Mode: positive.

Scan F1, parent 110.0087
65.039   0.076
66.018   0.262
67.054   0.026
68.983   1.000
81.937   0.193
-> Likely inorganic or metal-containing ion.

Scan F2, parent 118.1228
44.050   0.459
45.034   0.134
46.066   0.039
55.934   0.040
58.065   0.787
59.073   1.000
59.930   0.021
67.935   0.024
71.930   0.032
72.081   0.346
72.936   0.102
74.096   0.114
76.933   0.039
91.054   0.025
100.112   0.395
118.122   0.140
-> Likely N,N-Diethylethanolamine, CCN(CC)CCO (C6H15NO, [M+H]+). Class: Organonitrogen compounds.
Peaks: 44.050 C2H6N+ (loss of C4H10O); 45.034 C2H5O+ (loss of C4H11N); 58.065 C3H8N+ (loss of C3H8O); 72.081 C4H10N+ (loss of C2H6O); 74.096 C4H12N+ (loss of C2H4O); 100.112 C6H14N+ (loss of H2O); 118.122 precursor
Candidates for C6H15NO [M+H]+, with the chance of each: 0.80 N,N-Diethylethanolamine, CCN(CC)CCO; 0.20 not listed

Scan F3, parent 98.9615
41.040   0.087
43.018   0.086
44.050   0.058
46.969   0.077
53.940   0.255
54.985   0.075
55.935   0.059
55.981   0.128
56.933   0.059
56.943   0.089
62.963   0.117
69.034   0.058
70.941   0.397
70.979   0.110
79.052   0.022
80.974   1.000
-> Likely inorganic or metal-containing ion.

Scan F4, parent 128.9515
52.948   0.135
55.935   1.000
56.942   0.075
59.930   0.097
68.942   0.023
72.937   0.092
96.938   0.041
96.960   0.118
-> Likely inorganic or metal-containing ion.

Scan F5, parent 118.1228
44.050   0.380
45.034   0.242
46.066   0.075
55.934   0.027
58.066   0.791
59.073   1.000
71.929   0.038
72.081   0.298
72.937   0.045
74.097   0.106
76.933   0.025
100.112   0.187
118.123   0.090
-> Likely N,N-Diethylethanolamine, CCN(CC)CCO (C6H15NO, [M+H]+). Class: Organonitrogen compounds.
Peaks: 44.050 C2H6N+ (loss of C4H10O); 45.034 C2H5O+ (loss of C4H11N); 46.066 C2H8N+ (loss of C4H8O); 58.066 C3H8N+ (loss of C3H8O); 72.081 C4H10N+ (loss of C2H6O); 74.097 C4H12N+ (loss of C2H4O); 100.112 C6H14N+ (loss of H2O); 118.123 precursor
Candidates for C6H15NO [M+H]+, with the chance of each: 0.80 N,N-Diethylethanolamine, CCN(CC)CCO; 0.20 not listed

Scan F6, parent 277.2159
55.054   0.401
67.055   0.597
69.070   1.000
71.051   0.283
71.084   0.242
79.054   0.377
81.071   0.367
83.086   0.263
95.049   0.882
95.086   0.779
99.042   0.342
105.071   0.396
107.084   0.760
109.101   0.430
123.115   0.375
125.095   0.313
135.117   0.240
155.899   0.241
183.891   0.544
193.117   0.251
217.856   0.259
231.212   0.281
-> Likely formula C18H28O2 ([M+H]+, ion C18H29O2+).

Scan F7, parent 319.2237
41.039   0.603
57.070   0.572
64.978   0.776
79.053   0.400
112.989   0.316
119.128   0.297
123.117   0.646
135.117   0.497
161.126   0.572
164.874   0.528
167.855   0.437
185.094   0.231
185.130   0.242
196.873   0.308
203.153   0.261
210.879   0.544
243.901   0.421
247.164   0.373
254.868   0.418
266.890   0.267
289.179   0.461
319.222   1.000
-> By mass alone: 135.117 C10H15+, 123.117 C9H15+, 119.128 C4H15N4+, 57.070 C4H9+, 41.039 C3H5+.

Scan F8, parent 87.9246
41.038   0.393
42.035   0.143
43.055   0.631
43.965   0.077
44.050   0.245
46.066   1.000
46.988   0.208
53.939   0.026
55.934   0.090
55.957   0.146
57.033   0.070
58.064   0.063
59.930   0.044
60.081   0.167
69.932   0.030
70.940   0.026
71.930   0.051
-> No confident match or formula.

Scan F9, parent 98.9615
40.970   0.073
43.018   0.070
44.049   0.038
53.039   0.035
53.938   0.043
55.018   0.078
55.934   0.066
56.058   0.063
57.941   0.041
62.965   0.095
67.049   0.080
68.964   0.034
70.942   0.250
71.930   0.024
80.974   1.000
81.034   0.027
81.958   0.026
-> Likely inorganic or metal-containing ion.

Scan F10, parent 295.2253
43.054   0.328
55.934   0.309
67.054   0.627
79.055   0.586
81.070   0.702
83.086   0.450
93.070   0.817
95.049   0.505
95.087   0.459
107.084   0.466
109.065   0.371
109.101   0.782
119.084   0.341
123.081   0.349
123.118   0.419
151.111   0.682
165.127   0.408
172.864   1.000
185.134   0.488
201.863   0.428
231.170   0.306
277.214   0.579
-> Likely formula C18H30O3 ([M+H]+, ion C18H31O3+).

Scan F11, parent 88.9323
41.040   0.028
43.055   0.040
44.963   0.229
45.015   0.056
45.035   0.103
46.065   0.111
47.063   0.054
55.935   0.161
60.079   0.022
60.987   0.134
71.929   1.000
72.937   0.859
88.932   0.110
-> Likely inorganic or metal-containing ion.

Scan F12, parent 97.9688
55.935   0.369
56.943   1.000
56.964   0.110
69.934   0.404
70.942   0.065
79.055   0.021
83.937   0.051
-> Likely inorganic or metal-containing ion.

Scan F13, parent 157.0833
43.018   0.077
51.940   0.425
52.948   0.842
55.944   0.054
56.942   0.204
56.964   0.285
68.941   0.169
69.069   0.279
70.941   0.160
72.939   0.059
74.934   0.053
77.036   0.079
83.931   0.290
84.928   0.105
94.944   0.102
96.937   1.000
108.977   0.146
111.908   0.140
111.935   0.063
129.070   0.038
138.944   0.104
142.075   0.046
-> Likely inorganic or metal-containing ion.

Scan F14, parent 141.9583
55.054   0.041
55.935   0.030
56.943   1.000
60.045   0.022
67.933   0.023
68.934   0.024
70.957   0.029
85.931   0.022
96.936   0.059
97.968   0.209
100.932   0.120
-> Likely inorganic or metal-containing ion.

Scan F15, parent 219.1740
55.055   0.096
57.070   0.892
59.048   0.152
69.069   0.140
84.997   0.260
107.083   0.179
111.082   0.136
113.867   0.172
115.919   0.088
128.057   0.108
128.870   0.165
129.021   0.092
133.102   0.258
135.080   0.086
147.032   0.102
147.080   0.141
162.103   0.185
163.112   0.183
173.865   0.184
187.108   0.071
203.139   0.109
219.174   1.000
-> Likely formula C15H22O ([M+H]+, ion C15H23O+).

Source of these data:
Source: Homo sapiens
Instrument: 6545 Q-TOF LC/MS
Study: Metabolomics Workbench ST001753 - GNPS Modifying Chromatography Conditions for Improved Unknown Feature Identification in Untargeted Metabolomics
Keywords: GNPS
